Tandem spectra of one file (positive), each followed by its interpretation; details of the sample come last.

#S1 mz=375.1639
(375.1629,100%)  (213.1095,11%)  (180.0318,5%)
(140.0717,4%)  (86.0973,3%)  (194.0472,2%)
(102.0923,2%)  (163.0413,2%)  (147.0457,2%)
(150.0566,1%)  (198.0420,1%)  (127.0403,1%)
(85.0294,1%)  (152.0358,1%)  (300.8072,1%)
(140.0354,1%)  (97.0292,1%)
Fragments with one fitting formula: 97.0292 C5H5O2+, 86.0973 C5H12N+. Often a marker: 86.0973 (leucine or isoleucine immonium); isomers are possible. Retention 1.5 min.

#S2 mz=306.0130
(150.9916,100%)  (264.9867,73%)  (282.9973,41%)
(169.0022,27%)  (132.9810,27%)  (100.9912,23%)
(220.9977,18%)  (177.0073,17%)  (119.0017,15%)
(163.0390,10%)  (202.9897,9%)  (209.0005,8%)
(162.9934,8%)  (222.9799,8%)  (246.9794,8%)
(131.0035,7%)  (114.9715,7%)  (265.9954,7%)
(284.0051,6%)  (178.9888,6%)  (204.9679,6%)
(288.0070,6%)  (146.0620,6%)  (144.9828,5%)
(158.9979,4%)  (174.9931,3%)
Likely iron adduct ion: FeC6H15N2O7Na+. Retention 1.6 min.

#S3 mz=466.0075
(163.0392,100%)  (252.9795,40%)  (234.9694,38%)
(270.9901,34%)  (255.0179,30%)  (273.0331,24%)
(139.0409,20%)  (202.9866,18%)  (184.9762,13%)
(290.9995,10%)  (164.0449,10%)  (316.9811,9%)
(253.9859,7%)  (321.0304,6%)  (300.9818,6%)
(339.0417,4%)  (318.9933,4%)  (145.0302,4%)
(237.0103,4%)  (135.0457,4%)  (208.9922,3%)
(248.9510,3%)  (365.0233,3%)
Likely calcium adduct ion: CaC18H13NO10Na+. Retention 1.6 min.

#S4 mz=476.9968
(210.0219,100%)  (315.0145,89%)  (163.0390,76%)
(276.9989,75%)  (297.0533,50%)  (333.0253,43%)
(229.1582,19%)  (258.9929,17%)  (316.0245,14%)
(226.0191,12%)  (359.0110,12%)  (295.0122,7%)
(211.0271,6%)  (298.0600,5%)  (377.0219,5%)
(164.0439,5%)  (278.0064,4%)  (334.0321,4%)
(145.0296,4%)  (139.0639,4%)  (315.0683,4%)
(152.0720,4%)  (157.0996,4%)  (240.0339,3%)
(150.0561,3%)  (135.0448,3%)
[M+Na]+ of C18H15ClN2O6S2; best candidate, uncertain: Sitaxsentan, Cc1cc2c(cc1CC(=O)c1sccc1S(=O)(=O)Nc1onc(C)c1Cl)OCO2. Retention 1.6 min.
Structure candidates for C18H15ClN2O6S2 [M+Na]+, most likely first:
  0.54 Sitaxsentan, Cc1cc2c(cc1CC(=O)c1sccc1S(=O)(=O)Nc1onc(C)c1Cl)OCO2
  0.46 not listed
Annotated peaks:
  163.0390 = C9H7O3+
  210.0219 = C9H8NO3S+
  298.0600 = C15H14ClNNaO2+

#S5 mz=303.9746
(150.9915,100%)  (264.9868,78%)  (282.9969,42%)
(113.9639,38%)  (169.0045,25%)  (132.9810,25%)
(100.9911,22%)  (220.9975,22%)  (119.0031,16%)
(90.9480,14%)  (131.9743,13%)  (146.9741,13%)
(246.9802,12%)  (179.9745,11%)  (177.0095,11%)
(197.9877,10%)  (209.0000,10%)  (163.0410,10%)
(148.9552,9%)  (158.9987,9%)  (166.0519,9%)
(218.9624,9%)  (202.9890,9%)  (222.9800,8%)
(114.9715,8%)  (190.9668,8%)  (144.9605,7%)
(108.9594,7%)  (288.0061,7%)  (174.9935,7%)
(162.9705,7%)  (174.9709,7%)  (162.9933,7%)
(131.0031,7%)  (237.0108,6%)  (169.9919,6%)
Reads as inorganic or metal-containing ion. Retention 1.6 min.

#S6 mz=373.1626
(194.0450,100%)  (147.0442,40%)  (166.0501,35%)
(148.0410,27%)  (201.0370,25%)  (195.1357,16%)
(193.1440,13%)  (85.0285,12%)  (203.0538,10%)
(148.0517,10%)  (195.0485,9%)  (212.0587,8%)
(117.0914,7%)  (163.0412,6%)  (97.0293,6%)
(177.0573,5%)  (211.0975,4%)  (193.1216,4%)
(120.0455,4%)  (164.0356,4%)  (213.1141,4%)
Fragments with one fitting formula: 117.0914 C6H13O2+, 85.0285 C4H5O2+. Retention 1.7 min.

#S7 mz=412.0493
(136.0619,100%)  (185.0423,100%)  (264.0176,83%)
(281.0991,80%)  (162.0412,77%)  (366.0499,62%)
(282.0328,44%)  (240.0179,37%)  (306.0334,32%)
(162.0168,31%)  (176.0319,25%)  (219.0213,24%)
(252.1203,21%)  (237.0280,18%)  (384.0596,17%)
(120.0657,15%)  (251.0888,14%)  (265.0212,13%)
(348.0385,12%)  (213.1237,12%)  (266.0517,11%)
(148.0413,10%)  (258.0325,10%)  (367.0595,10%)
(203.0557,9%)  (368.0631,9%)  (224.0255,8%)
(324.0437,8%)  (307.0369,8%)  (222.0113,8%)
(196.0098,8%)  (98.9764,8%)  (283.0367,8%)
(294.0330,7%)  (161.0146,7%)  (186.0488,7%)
Fragments with one fitting formula: 162.0412 C6H4N5O+, 136.0619 C5H6N5+, 120.0657 C4H10NO3+. Often a marker: 136.0619 (protonated adenine); isomers are possible. Retention 1.7 min.

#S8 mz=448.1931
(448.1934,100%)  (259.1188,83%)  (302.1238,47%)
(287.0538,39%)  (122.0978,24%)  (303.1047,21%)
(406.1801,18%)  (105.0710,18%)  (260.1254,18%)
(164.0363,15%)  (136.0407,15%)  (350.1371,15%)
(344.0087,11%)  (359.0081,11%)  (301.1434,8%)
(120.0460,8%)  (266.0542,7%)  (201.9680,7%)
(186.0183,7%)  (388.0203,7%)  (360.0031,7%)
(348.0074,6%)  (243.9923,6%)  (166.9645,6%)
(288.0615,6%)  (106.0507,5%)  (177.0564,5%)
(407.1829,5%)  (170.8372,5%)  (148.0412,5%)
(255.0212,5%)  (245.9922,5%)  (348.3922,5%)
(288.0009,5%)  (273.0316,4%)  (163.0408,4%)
Likely formula C19H25N7O6 ([M+H]+, ion C19H26N7O6+). Likely class: Carboxylic acids and derivatives. This scan alone may not settle the call. Retention 1.7 min.
Structure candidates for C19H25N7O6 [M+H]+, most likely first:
  0.42 NC1=NC2NCC(CNc3ccc(C(=O)NC(CCC(=O)O)C(=O)O)cc3)NC2C(=O)N1
  0.58 not listed
Annotated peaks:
  106.0507 = C3H8NO3+
  288.0615 = C13H10N3O5+
  302.1238 = C14H16N5O3+
  303.1047 = C9H15N6O6+
  350.1371 = C17H16N7O2+ (C2H10O4 lost)
  448.1934 = C19H26N7O6+ (precursor)

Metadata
Organism or sample type: Zea mays
Mass spectrometer: Q-Exactive
Preparation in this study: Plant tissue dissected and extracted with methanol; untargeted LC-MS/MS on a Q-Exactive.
Treatment: untreated control
Extract: methanol
Material: corn plant tissue
Project: Corn-Bacillus Interaction V
Keywords: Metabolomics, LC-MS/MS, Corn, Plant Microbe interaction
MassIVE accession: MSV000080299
